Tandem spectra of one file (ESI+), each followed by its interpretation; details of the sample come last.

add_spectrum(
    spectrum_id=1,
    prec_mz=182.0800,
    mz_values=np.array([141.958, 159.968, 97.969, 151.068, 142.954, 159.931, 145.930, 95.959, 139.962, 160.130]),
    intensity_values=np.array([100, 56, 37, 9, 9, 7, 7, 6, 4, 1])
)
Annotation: Ion formula probably C7H13NNaO3+. Another ion of the same compound would help confirm this. Some main peaks are unassigned, so the spectrum may be mixed. Retention time: 0.8 min.

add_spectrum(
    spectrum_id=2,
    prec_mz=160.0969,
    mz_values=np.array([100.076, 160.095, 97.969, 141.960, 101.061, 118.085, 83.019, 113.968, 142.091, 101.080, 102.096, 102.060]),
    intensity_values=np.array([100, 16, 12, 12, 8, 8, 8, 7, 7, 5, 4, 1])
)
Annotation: Likely formula C7H13NO3 ([M+H]+, ion C7H14NO3+). A better scan would help confirm this. Retention time: 0.8 min.
Candidates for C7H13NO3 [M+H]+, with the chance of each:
- C2:0 N-Acyl 5-aminovaleric acid, CC(=O)NCCCCC(=O)O 0.23
- not listed 0.77
Peak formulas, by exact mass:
- 100.076 C5H10NO+ loss of C2H4O2
- 118.085 C5H12NO2+ loss of C2H2O
- 160.095 C7H14NO3+ precursor

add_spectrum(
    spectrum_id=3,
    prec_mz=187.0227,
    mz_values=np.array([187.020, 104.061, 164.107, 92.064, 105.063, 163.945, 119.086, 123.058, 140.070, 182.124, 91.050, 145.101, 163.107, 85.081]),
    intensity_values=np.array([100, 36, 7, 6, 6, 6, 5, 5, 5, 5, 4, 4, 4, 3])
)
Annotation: No formula scored well. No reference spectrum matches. Retention time: 2.0 min.

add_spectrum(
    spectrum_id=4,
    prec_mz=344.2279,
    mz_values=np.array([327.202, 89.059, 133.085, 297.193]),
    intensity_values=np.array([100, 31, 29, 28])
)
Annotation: [M+NH4]+ of C14H30O8; best candidate, uncertain: heptaethylene glycol, OCCOCCOCCOCCOCCOCCOCCO. The call may need more than this one scan. Retention time: 2.3 min.
Candidates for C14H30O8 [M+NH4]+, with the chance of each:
- heptaethylene glycol, OCCOCCOCCOCCOCCOCCOCCO 0.59
- not listed 0.41
Peak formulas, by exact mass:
- 89.059 C4H9O2+
- 133.085 C6H13O3+
- 297.193 C13H29O7+ loss of CH5NO
- 327.202 C14H31O8+ loss of NH3

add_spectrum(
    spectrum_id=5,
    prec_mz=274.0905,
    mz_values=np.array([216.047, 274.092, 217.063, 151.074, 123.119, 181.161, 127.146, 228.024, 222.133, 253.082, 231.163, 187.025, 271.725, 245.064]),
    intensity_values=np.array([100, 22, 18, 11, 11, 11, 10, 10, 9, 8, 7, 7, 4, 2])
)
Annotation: Formula candidates: C15H16NO2S+, score 0.20. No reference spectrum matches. Retention time: 2.6 min.

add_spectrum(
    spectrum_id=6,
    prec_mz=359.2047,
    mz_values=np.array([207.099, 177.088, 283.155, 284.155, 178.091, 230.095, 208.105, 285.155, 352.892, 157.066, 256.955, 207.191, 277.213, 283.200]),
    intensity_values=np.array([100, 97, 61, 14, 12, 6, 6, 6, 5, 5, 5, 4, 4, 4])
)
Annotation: The ion is C14H27N6O5+. Class: Organonitrogen compounds. Retention time: 4.0 min.
Candidates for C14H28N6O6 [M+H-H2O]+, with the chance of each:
- COCN(CO)c1nc(N(COC)COC)nc(N(COC)COC)n1 0.30
- not listed 0.70
Peak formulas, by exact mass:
- 207.099 C7H15N2O5+
- 285.155 C12H21N4O4+ loss of C2H6N2O

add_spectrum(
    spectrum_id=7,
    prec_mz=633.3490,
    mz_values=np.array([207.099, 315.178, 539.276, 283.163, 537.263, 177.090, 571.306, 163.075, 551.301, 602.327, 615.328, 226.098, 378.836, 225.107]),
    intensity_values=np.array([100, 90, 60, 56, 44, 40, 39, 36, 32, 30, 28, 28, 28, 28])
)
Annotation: No formula scored well. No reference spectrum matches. Retention time: 4.1 min.

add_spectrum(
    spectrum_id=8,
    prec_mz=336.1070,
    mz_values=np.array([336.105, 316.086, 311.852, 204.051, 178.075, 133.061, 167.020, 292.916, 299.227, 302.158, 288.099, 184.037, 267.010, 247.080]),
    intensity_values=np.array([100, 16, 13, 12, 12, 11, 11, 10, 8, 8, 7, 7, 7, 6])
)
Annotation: Ion formula probably C12H19KN5O4+. Another ion of the same compound would help confirm this. Retention time: 5.0 min.

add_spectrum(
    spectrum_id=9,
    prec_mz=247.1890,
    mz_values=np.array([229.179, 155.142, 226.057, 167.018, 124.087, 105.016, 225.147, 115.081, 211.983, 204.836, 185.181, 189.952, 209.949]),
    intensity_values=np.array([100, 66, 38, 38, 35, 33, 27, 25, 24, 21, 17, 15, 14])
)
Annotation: A weak lead: MG 10:0, C13H26O4, [M+H]+. Retention time: 5.1 min.

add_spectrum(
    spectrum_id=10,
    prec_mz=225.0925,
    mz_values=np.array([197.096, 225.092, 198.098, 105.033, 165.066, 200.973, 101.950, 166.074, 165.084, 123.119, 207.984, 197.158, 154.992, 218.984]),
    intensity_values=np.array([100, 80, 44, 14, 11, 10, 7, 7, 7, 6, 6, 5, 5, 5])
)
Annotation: Ion formula probably C15H13O2+. A better scan would help confirm this. Retention time: 5.2 min.
Peak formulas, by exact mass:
- 105.033 C7H5O+
- 197.096 C14H13O+ loss of CO
- 225.092 C15H13O2+ precursor

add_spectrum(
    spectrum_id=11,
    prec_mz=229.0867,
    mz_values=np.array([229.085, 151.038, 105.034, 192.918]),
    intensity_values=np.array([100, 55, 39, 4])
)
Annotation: Likely formula C14H12O3 ([M+H]+, ion C14H13O3+). Retention time: 5.4 min.
Candidates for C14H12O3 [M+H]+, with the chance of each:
- oxybenzone, COc1ccc(C(=O)c2ccccc2)c(O)c1 0.32
- not listed 0.68
Peak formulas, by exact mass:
- 105.034 C7H5O+
- 151.038 C8H7O3+ loss of C6H6
- 229.085 C14H13O3+ precursor

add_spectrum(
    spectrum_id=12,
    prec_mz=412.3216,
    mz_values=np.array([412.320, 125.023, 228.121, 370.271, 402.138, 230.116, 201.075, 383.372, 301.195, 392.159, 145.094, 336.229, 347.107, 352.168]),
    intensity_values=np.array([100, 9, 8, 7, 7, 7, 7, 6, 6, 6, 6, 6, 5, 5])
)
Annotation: Ion formula probably C27H42NO2+. Retention time: 5.6 min.

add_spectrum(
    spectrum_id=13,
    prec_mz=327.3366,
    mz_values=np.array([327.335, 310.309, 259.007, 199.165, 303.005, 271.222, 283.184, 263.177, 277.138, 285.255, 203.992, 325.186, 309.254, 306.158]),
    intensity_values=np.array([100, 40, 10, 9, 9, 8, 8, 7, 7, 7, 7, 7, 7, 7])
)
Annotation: Precursor loses NH3 to 310.309. Formula candidates: C20H43N2O+, score 0.31. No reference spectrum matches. Retention time: 5.6 min.

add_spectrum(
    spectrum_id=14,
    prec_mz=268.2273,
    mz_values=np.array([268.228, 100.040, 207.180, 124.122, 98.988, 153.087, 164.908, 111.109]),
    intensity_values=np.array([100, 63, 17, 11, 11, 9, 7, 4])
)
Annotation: Ion formula probably C16H30NO2+. Retention time: 5.9 min.
Peak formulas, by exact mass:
- 100.040 C4H6NO2+
- 268.228 C16H30NO2+ precursor

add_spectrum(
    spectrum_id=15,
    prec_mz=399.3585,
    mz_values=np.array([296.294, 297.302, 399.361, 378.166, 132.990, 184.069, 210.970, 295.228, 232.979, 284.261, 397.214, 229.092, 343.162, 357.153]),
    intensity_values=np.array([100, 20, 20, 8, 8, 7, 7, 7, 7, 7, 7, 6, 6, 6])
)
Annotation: Likely formula C23H46N2O3 ([M+H]+, ion C23H47N2O3+). Class: Carboxylic acids and derivatives. Retention time: 6.0 min.
Candidates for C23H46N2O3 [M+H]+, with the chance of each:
- pendecamaine, CCCCCCCCCCCCCCCC(=O)NCCC[N+](C)(C)CC(=O)[O-] 0.50
- not listed 0.50
Peak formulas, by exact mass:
- 296.294 C19H38NO+
- 399.361 C23H47N2O3+ precursor

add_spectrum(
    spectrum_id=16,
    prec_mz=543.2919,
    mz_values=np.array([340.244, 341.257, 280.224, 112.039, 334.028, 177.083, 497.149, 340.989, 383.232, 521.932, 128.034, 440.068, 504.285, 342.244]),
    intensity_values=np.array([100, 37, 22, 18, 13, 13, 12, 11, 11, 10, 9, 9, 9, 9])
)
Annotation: Small ions: 128.034 C5H6NO3+, 112.039 C5H6NO2+. No formula scored well. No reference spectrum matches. Retention time: 6.1 min.

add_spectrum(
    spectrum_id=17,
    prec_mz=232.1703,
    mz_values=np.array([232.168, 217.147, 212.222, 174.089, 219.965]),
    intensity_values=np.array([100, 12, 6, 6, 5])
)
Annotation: Likely formula C15H21NO ([M+H]+, ion C15H22NO+). Retention time: 6.4 min.

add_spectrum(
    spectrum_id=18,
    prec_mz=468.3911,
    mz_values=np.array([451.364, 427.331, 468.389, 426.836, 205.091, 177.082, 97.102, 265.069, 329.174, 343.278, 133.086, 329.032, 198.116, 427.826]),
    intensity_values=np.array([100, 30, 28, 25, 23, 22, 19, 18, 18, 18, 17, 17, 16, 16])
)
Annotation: Precursor loses NH3 to 451.364. Small ions: 97.102 C7H13+. No formula scored well. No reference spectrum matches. Retention time: 6.6 min.

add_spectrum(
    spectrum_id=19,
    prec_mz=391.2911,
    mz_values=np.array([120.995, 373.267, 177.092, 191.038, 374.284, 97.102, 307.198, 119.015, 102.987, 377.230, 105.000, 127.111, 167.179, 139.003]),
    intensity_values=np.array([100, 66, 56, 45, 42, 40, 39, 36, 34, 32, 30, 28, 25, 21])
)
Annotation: Small ions: 167.179 C12H23+, 97.102 C7H13+. No formula scored well. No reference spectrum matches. Retention time: 6.9 min.

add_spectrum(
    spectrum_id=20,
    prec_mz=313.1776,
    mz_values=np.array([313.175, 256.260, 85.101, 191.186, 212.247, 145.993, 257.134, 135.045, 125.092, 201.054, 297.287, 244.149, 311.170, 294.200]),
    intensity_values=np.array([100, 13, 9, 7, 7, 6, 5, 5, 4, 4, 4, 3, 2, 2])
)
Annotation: The ion is C18H26NaO3+. Another ion of the same compound would help confirm this. Retention time: 7.1 min.

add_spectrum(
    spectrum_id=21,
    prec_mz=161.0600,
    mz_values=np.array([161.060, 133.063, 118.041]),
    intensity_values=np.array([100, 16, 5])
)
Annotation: The ion is C10H9O2+. Possibly formed in the source. Retention time: 7.1 min.

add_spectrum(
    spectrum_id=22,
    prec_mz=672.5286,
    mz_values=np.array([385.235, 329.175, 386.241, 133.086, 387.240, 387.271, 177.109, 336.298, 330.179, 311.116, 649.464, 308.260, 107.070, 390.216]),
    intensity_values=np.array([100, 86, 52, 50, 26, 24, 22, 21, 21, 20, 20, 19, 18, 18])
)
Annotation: Small ions: 133.086 C6H13O3+, 107.070 C4H11O3+. No formula scored well. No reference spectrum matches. Retention time: 7.3 min.

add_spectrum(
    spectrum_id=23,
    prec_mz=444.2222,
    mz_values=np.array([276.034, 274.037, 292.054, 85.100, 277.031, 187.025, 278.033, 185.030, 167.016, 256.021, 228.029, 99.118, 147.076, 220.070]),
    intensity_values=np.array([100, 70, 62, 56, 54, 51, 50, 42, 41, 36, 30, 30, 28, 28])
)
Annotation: Small ions: 147.076 C5H11N2O3+, 99.118 C7H15+, 85.100 C6H13+. No formula scored well. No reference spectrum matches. Retention time: 7.3 min.

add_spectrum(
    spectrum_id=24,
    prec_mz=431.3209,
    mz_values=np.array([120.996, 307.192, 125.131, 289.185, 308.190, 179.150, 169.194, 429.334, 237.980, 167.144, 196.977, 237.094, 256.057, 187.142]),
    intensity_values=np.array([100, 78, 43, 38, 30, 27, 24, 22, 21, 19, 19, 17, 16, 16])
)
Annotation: Small ions: 169.194 C12H25+, 125.131 C9H17+. No formula scored well. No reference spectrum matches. Retention time: 7.9 min.

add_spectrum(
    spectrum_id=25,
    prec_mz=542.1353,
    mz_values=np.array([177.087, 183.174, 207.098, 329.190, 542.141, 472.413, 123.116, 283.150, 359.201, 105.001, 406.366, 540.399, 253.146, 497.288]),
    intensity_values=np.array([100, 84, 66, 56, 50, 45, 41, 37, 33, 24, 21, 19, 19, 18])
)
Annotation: Small ions: 123.116 C9H15+. No formula scored well. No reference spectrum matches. Retention time: 7.9 min.

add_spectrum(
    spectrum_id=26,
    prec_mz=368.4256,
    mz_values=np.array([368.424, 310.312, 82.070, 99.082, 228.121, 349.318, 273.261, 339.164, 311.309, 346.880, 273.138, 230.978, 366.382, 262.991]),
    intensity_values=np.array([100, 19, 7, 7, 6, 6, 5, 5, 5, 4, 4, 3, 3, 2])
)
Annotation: Ion formula probably C25H54N+. Retention time: 7.9 min.

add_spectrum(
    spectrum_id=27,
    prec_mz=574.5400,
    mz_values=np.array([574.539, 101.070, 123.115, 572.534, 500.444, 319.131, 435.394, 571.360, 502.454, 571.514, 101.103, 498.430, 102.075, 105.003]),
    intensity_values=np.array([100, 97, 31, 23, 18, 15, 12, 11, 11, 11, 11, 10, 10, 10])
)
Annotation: Small ions: 101.070 C4H9N2O+. No formula scored well. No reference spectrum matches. Retention time: 8.2 min.

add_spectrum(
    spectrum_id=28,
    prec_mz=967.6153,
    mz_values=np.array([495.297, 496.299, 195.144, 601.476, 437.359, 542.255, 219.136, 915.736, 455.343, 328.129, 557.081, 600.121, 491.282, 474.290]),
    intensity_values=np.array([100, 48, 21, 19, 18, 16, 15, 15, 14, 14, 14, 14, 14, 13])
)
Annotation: Likely formula C29H45O3P ([2M+Na]+, ion C58H90NaO6P2+). Class: Benzene and substituted derivatives. Another ion of the same compound would help confirm this. Retention time: 8.3 min.
Peak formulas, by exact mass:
- 219.136 C12H20NaO2+

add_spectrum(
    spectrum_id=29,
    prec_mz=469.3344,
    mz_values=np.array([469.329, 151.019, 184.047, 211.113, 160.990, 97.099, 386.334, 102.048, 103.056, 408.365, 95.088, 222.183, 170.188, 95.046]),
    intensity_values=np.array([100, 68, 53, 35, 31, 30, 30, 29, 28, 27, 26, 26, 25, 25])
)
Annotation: Ion formula probably C30H45O4+. The call may need more than this one scan. Some main peaks are unassigned, so the spectrum may be mixed. Retention time: 8.3 min.

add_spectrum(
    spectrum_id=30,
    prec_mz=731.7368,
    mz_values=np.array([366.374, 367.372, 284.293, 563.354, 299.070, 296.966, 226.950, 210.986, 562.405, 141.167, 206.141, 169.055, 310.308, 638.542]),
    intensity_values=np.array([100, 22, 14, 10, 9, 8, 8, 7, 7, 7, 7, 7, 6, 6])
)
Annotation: The ion at 366.374 would be the monomer if this is a proton-bound dimer. Formula candidates: C48H95N2O2+, score 0.13. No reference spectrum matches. Retention time: 8.7 min.

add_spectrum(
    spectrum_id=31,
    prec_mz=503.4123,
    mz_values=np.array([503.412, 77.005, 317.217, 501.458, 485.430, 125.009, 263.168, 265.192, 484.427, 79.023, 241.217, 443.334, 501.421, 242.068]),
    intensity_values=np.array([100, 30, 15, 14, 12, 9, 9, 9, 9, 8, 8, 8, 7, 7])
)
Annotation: No formula scored well. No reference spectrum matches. Retention time: 9.3 min.

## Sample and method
Sample origin: Homo sapiens
MS platform: maXis
Sample: material: saliva; method: C18 reverse phase, ESI positive, maXis; clinical group: healthy, caries free; dentition stage: Primary; extract: methanol-water (4:1)
Project: Children Saliva
